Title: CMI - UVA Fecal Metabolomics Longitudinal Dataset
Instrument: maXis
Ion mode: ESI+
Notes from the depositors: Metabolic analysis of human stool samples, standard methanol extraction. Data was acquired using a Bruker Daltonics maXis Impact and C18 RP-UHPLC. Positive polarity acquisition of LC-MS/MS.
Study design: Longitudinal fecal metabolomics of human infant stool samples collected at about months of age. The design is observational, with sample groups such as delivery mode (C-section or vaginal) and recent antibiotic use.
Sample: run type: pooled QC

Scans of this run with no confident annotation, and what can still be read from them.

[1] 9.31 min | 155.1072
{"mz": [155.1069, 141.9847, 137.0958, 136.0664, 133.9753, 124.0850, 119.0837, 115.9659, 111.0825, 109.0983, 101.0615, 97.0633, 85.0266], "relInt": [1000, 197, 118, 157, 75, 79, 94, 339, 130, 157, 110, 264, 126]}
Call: Tentative composition C9H15O2+. Much of the strong signal is not assigned to this ion.

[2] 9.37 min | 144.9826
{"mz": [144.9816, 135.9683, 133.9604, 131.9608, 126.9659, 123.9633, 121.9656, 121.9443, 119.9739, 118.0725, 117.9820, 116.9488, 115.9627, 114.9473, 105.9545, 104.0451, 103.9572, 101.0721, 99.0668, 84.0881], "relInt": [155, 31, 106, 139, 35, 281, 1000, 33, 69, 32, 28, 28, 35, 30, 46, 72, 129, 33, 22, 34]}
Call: Reads as inorganic or metal-containing ion. Estimated probability 0.80.

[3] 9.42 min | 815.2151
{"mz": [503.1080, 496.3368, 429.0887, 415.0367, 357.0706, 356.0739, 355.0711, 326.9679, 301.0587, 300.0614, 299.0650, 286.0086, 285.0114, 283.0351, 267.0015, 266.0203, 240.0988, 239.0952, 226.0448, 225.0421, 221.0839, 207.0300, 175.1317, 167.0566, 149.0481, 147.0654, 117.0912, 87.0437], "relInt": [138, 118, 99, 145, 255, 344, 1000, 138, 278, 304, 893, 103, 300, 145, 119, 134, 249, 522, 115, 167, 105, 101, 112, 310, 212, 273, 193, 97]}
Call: Reads as siloxane background ion. Estimated probability 0.95.
